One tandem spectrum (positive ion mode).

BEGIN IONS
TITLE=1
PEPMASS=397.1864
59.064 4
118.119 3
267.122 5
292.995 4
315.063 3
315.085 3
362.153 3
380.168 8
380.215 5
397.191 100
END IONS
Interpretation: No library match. No confident formula. Eluted at 26 s.

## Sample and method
Material: lipid standards
Run type: standard
Method: QTOF positive mode
Data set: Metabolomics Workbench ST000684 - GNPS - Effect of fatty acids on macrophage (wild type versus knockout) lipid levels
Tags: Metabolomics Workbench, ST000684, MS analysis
